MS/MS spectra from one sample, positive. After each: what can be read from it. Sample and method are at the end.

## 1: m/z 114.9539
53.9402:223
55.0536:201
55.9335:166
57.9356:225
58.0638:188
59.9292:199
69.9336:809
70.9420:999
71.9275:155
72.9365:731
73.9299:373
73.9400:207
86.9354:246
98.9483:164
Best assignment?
Reads as inorganic or metal-containing ion.

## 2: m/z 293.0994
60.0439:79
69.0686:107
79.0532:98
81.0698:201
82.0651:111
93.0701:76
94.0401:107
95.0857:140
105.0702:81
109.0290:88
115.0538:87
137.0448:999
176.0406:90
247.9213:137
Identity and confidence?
By mass alone: 115.0538 C9H7+, 109.0290 C6H5O2+, 105.0702 C8H9+, 95.0857 C7H11+, 93.0701 C7H9+, 82.0651 C5H8N+, 81.0698 C6H9+, 60.0439 C2H6NO+.

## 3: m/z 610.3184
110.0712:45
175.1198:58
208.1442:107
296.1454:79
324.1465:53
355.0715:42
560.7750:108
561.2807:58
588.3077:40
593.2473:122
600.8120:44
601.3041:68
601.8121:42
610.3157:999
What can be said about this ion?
By mass alone: 110.0712 C5H8N3+.

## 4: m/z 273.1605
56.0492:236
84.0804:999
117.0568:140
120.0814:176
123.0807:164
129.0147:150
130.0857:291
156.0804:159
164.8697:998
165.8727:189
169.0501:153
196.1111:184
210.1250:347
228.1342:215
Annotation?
By mass alone: 156.0804 C11H10N+, 123.0807 C8H11O+, 120.0814 C8H10N+, 84.0804 C5H10N+, 56.0492 C3H6N+.

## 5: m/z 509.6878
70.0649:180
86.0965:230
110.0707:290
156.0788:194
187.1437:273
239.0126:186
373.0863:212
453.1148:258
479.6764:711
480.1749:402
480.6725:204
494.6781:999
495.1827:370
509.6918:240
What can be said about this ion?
Precursor loses CH2O to 479.6764. By mass alone: 110.0707 C5H8N3+, 86.0965 C5H12N+, 70.0649 C4H8N+.

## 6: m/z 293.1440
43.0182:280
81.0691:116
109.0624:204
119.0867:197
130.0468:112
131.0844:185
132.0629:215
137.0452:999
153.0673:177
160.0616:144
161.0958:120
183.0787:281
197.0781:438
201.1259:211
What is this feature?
By mass alone: 81.0691 C6H9+, 43.0182 C2H3O+.

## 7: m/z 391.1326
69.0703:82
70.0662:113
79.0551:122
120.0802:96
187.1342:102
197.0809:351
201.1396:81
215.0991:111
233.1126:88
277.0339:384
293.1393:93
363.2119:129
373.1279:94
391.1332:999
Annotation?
By mass alone: 120.0802 C8H10N+, 69.0703 C5H9+.

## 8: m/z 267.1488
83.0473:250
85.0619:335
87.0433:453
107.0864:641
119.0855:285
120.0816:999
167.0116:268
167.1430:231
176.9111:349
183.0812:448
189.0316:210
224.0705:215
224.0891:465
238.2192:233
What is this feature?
By mass alone: 119.0855 C9H11+.

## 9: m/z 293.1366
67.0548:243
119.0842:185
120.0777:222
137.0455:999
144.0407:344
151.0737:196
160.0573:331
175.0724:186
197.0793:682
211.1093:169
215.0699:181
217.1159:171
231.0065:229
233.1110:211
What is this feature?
By mass alone: 67.0548 C5H7+.

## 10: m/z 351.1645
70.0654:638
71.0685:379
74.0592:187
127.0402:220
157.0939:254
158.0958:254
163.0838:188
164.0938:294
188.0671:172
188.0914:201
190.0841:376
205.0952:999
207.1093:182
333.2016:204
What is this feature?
By mass alone: 158.0958 C11H12N+, 74.0592 C3H8NO+, 70.0654 C4H8N+.

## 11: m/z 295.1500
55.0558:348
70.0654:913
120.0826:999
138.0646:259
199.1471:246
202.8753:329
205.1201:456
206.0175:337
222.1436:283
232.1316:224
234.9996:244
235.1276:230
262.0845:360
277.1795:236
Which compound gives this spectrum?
By mass alone: 70.0654 C4H8N+.

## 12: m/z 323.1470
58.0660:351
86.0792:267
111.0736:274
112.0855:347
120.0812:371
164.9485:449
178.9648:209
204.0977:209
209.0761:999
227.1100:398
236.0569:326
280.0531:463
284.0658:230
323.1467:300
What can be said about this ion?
By mass alone: 120.0812 C8H10N+.

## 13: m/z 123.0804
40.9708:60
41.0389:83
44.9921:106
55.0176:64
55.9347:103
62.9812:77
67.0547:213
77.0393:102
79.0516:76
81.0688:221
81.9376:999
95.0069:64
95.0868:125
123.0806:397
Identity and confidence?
Tentative composition C8H11O+. This spectrum alone may not be enough to confirm it. Much of the strong signal is not assigned to this ion.

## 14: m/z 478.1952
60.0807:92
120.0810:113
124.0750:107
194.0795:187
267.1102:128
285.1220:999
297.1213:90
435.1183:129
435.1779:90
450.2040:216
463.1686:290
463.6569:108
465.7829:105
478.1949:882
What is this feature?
By mass alone: 120.0810 C8H10N+, 60.0807 C3H10N+.

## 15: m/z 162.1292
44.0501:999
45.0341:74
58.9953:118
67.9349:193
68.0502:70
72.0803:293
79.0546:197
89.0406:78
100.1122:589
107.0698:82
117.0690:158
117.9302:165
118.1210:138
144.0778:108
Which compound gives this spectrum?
By mass alone: 100.1122 C6H14N+, 79.0546 C6H7+, 72.0803 C4H10N+, 68.0502 C4H6N+, 44.0501 C2H6N+.

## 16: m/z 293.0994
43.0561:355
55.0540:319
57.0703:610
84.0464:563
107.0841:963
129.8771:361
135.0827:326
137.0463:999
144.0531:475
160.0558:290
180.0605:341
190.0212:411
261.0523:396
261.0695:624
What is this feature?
By mass alone: 57.0703 C4H9+, 55.0540 C4H7+.

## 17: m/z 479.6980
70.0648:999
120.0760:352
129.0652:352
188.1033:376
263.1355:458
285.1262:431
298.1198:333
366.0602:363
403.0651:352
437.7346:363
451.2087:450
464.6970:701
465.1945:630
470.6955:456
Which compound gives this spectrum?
By mass alone: 129.0652 C5H9N2O2+, 70.0648 C4H8N+.

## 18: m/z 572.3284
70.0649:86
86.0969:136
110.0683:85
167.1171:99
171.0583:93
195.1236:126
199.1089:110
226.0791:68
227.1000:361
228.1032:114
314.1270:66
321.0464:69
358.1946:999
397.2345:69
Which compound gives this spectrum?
Tentative composition C26H46N5O9+.
Peak assignments: 70.0649 = C4H8N+ | 86.0969 = C5H12N+ | 167.1171 = C9H15N2O+ | 195.1236 = C9H15N4O+ | 314.1270 = C20H16N3O+ | 397.2345 = C20H33N2O6+

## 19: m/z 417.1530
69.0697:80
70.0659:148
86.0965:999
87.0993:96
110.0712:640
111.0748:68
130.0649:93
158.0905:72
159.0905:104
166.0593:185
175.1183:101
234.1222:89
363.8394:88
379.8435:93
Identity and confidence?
By mass alone: 130.0649 C9H8N+, 86.0965 C5H12N+, 69.0697 C5H9+.

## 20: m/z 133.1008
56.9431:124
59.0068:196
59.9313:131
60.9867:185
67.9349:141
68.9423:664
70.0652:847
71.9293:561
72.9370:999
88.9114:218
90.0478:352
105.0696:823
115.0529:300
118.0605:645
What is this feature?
Precursor loses C2H4 to 105.0696. By mass alone: 105.0696 C8H9+.

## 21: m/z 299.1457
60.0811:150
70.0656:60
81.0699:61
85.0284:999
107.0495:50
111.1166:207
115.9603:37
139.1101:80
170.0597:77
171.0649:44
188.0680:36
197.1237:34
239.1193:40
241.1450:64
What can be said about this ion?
By mass alone: 111.1166 C8H15+, 107.0495 C7H7O+, 85.0284 C4H5O2+, 81.0699 C6H9+, 70.0656 C4H8N+, 60.0811 C3H10N+.

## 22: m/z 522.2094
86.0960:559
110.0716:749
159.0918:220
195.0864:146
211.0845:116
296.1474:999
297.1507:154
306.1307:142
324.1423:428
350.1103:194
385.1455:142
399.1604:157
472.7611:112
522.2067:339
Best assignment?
By mass alone: 159.0918 C10H11N2+, 86.0960 C5H12N+.

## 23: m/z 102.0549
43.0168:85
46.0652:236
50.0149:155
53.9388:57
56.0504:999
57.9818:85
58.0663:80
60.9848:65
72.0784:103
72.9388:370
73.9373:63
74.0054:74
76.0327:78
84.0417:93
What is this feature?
Ion C4H8NO2+, likely [M+H]+ of C4H7NO2; structure open.
Possible structures for C4H7NO2 [M+H]+ (probability): Homoserine lactone, NC1CCOC1=O, p=0.09 | 2-aminobut-3-enoic acid, C=CC(N)C(=O)O, p=0.05 | other, p=0.86
Peak assignments: 43.0168 = C2H3O+ loss of C2H5NO | 46.0652 = C2H8N+ loss of C2O2 | 50.0149 = C4H2+• | 56.0504 = C3H6N+ loss of CH2O2

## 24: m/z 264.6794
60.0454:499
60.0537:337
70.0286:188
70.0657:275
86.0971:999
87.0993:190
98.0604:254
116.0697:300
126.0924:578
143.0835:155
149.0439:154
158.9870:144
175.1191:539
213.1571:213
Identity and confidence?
No annotation.

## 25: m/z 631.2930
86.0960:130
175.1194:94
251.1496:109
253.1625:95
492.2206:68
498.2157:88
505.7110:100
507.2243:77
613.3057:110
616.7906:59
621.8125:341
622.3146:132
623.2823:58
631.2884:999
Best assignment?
By mass alone: 86.0960 C5H12N+.

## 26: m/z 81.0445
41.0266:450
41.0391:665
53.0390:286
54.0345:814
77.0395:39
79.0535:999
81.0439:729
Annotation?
Ion C4H5N2+, likely [M+H]+ of C4H4N2; structure open.
Possible structures for C4H4N2 [M+H]+ (probability): Pyridazine, c1ccnnc1, p=0.45 | Pyrimidine, c1cncnc1, p=0.09 | Pyrazine, c1cnccn1, p=0.07 | other, p=0.39
Peak assignments: 41.0391 = C3H5+ loss of CN2 | 54.0345 = C3H4N+ loss of HCN | 81.0439 = C4H5N2+ (precursor)

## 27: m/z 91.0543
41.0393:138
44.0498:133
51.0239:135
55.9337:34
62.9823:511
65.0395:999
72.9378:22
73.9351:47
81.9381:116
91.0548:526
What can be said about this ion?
Tentative composition C7H7+. Possibly formed in the source.

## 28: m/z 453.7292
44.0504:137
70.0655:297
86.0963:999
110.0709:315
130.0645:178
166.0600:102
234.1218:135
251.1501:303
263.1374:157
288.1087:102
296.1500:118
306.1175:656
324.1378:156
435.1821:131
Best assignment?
By mass alone: 130.0645 C9H8N+, 110.0709 C5H8N3+, 86.0963 C5H12N+, 70.0655 C4H8N+.

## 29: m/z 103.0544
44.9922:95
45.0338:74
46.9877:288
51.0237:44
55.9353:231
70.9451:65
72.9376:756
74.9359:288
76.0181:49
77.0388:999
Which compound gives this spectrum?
Tentative composition C8H7+. This spectrum alone may not be enough to confirm it. Much of the strong signal is not assigned to this ion.

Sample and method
Organism: Homo sapiens
Acquired on: 6545 Q-TOF LC/MS
Dataset: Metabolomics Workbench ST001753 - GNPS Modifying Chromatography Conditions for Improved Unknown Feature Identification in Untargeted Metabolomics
